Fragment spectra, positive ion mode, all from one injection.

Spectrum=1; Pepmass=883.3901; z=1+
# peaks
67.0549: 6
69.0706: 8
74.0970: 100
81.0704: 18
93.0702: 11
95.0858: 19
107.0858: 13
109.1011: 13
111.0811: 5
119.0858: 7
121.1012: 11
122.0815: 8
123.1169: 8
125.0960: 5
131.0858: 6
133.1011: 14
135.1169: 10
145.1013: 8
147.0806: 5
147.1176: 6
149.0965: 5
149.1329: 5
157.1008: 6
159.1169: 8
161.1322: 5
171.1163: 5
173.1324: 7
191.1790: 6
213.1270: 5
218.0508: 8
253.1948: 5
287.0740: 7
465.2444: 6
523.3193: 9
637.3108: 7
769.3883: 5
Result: Fragments with one fitting formula: 161.1322 C12H17+, 157.1008 C12H13+, 149.1329 C11H17+, 123.1169 C9H15+, 122.0815 C4H12NO3+, 119.0858 C9H11+, 109.1011 C8H13+, 107.0858 C8H11+, 95.0858 C7H11+, 93.0702 C7H9+. No formula scored well. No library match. It comes off at 10.2 min.

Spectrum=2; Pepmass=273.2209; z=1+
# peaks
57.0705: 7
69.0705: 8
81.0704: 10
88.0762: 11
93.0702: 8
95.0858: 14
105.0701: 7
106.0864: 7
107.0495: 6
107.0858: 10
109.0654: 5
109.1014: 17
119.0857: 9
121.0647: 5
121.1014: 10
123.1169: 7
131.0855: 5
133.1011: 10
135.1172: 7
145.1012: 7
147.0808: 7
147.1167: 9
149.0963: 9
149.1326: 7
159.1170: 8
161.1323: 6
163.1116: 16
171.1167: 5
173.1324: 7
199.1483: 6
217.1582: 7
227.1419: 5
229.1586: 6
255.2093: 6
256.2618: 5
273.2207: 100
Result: Precursor loses C4H8 to 217.1582. Fragments with one fitting formula: 163.1116 C11H15O+, 161.1323 C12H17+, 149.1326 C11H17+, 123.1169 C9H15+, 121.0647 C8H9O+, 119.0857 C9H11+, 109.1014 C8H13+, 107.0858 C8H11+, 107.0495 C7H7O+, 105.0701 C8H9+, 95.0858 C7H11+, 93.0702 C7H9+. No formula scored well. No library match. It comes off at 10.2 min.

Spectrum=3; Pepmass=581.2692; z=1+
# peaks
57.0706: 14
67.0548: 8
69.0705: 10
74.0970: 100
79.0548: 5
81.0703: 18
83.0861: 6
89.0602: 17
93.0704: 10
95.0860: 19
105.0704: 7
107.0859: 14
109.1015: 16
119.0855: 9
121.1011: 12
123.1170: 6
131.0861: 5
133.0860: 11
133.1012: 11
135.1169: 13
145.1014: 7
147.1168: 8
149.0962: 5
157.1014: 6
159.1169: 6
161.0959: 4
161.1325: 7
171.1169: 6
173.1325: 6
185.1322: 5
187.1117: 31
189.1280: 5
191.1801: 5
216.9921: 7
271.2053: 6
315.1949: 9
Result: Fragments with one fitting formula: 161.1325 C12H17+, 157.1014 C12H13+, 123.1170 C9H15+, 119.0855 C9H11+, 109.1015 C8H13+, 107.0859 C8H11+, 95.0860 C7H11+, 93.0704 C7H9+, 89.0602 C4H9O2+, 81.0703 C6H9+. Possible markers: 89.0602 (polyethylene glycol unit). No formula scored well. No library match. It comes off at 10.2 min.

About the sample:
Source given for the study: environmental samples
Instrument: Q Exactive HF
Study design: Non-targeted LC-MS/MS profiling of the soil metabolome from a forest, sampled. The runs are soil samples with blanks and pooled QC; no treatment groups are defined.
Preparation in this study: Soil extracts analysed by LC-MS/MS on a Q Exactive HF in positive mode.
Method: positive mode LC-MS/MS, Q Exactive HF
Material: forest soil
Setting: forest
Data set: Tuebingen Forest Soil Meta-Metabolome
